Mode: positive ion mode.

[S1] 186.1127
186.113 (100, precursor), 181.951 (4), 176.060 (2), 168.102 (12, C9H14NO2+ loss of H2O), 163.940 (5), 158.118 (3, C8H16NO2+ loss of CO), 146.961 (3), 141.110 (1), 140.107 (34, C8H14NO+ loss of CH2O2), 128.951 (4), 126.092 (2, C7H12NO+ loss of C2H4O2), 124.112 (1), 123.945 (2), 123.117 (2), 114.055 (5, C5H8NO2+ loss of C4H8O), 112.099 (1), 105.935 (3), 102.970 (2), 100.076 (2, C5H10NO+ loss of C4H6O2), 98.060 (2, C5H8NO+ loss of C4H8O2), 95.085 (1, C7H11+ loss of C2H5NO3), 90.948 (2), 84.960 (4), 74.060 (2, C3H8NO+ loss of C6H8O2), 71.050 (4, C4H7O+ loss of C5H9NO2), 70.065 (3, C4H8N+ loss of C5H8O3), 55.935 (4), 55.055 (3, C4H7+ loss of C5H9NO3)
Interpretation: C9H16NO3+; most likely C9H15NO3 as [M+H]+. No structure assigned. RT 0.8 min.

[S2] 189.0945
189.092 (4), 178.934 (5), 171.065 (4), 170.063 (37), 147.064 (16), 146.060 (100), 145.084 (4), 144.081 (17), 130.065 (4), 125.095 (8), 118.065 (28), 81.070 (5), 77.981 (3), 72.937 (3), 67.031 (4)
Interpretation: Fragments with one fitting formula: 81.070 C6H9+. RT 0.9 min.

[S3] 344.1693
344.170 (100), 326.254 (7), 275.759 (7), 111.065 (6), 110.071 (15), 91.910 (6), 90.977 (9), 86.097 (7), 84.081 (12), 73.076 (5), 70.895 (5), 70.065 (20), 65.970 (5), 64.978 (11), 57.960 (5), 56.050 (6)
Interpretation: Fragments with one fitting formula: 110.071 C5H8N3+, 84.081 C5H10N+, 73.076 C3H9N2+, 70.065 C4H8N+, 56.050 C3H6N+. RT 1.0 min.

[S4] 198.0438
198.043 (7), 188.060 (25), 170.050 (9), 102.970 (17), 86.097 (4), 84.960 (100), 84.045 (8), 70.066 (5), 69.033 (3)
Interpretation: Probably not a sample metabolite as such: calcium adduct ion, CaC7H12NO3+. RT 1.0 min.

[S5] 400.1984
400.201 (5, precursor), 382.186 (27), 364.177 (40, C20H22N5O2+ loss of 2 H2O), 264.143 (4), 263.139 (42, C14H19N2O3+ loss of C6H7N3O), 235.119 (59, C11H15N4O2+ loss of C9H11NO2), 226.150 (4), 210.025 (5, C6H4N5O4+ loss of C14H22), 195.839 (4), 163.940 (4), 141.836 (4), 110.071 (100, C5H8N3+), 95.991 (5), 91.870 (6), 91.864 (5), 83.006 (3), 78.006 (4), 70.066 (80, C4H8N+), 52.011 (3), 51.021 (3)
Interpretation: Likely NC(Cc1cnc[nH]1)C(=O)N1CCCC1C(=O)NC(Cc1ccccc1)C(=O)O or a close isomer (C20H25N5O4, [M+H]+). RT 1.0 min.
Possible structures for C20H25N5O4 [M+H]+ (probability): NC(Cc1cnc[nH]1)C(=O)N1CCCC1C(=O)NC(Cc1ccccc1)C(=O)O: 0.76; none of these: 0.24

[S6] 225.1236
225.125 (7, precursor), 197.128 (36, C10H17N2O2+ loss of CO), 191.915 (3), 174.927 (3), 165.055 (2), 156.142 (3), 141.066 (6, C6H9N2O2+ loss of C5H8O), 129.066 (8, C5H9N2O2+ loss of C6H8O), 90.977 (27), 86.097 (100, C5H12N+ loss of C6H5NO3), 84.045 (49, C4H6NO+ loss of C7H11NO2), 72.083 (3), 58.928 (3)
Interpretation: Ion formula C11H17N2O3+; adduct and structure open. A better scan would help confirm this. RT 1.1 min.
Possible structures (probability): Pyroglutamylleucine, CC(C)CC(NC(=O)C1CCC(=O)N1)C(=O)O as [M+H-H2O]+: 0.13; CC(C)CC1NC(=O)C(CCC(=O)O)NC1=O as [M+H-H2O]+: 0.12; CC(C)CC1NC(=O)C2CC(=O)CN2C1=O as [M+H]+ (in silico): 0.03; none of these: 0.72

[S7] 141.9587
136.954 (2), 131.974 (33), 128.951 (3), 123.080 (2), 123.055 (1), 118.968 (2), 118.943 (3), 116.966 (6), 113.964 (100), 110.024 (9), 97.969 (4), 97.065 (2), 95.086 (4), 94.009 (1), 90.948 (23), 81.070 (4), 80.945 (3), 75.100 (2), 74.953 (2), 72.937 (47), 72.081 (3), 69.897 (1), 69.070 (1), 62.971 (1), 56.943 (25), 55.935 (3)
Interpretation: Likely inorganic or metal-containing ion. RT 1.1 min.

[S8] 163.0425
153.955 (4), 146.060 (17), 145.032 (9, C6H9O2S+ loss of H2O), 139.983 (8), 135.946 (8), 123.946 (6), 105.935 (6), 103.021 (8, C4H7OS+ loss of C2H4O2), 97.028 (26, C5H5O2+ loss of CH6OS), 90.948 (12), 75.027 (87, C3H7S+ loss of C3H4O3), 69.034 (7, C4H5O+ loss of C2H6O2S), 61.011 (100, C2H5S+ loss of C4H6O3), 55.935 (16)
Interpretation: [M+H]+ of C6H10O3S; best candidate, uncertain: 5-methylsulfanyl-3-oxopentanoic acid, CSCCC(=O)CC(=O)O. RT 1.2 min.
Possible structures for C6H10O3S [M+H]+ (probability): 5-methylsulfanyl-3-oxopentanoic acid, CSCCC(=O)CC(=O)O: 0.54; 1,2-dihydroxy-5-(methylthio)pent-1-en-3-one, CSCCC(=O)C(O)=CO: 0.13; none of these: 0.33

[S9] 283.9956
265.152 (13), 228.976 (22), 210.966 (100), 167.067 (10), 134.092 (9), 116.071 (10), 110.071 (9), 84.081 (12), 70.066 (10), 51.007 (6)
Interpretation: Fragments with one fitting formula: 70.066 C4H8N+. RT 1.3 min.

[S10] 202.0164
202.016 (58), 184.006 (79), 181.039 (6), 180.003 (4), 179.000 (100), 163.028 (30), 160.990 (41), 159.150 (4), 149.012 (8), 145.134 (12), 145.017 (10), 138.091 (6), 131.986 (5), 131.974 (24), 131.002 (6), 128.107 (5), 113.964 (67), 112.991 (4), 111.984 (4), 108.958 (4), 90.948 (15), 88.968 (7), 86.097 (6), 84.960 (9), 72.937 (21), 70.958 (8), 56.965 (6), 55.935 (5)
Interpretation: Probably not a sample metabolite as such: iron adduct ion, FeC6H12NO3+. RT 1.3 min.

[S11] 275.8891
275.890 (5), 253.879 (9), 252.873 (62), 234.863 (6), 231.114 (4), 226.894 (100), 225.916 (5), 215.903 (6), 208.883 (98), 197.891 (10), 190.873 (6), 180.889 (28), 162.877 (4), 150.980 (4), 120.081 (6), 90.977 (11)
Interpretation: Likely inorganic or metal-containing ion. RT 1.3 min.

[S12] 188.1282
188.128 (38, precursor), 171.121 (3), 170.118 (82, C9H16NO2+ loss of H2O), 164.985 (18), 146.060 (29), 144.081 (6), 142.123 (38, C8H16NO+ loss of CH2O2), 135.855 (3), 134.974 (5), 116.963 (5), 116.107 (9, C6H14NO+ loss of C3H4O2), 108.958 (3), 98.097 (100, C6H12N+ loss of C3H6O3), 91.867 (4), 90.948 (4), 84.960 (3), 72.937 (3)
Interpretation: Ion formula C9H18NO3+; adduct and structure open. A better scan would help confirm this. RT 1.4 min.

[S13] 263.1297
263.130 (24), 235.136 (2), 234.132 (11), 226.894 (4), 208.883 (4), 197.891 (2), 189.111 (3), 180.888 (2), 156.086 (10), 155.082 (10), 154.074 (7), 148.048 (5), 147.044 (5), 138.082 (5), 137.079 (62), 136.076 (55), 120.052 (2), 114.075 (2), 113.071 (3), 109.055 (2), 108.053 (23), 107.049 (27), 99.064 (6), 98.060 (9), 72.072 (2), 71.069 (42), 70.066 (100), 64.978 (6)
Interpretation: Fragments with one fitting formula: 107.049 C7H7O+, 70.066 C4H8N+. RT 1.4 min.

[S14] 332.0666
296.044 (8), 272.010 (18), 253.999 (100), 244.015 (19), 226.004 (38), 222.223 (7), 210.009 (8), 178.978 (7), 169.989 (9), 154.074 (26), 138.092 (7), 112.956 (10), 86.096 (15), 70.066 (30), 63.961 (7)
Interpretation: Fragments with one fitting formula: 138.092 C8H12NO+, 86.096 C5H12N+, 70.066 C4H8N+. RT 1.5 min.

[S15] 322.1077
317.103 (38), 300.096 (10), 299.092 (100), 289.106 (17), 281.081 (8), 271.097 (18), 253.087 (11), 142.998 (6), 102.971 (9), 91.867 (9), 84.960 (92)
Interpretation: Probably not a sample metabolite as such: calcium adduct ion, CaC13H20N3O4+. RT 1.5 min.

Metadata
Source: Pseudomonas psychrophila
MS platform: Q Exactive
Preparation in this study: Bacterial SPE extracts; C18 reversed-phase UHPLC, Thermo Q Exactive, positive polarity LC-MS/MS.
Sample metadata: method: C18 RP, positive, Q Exactive
Data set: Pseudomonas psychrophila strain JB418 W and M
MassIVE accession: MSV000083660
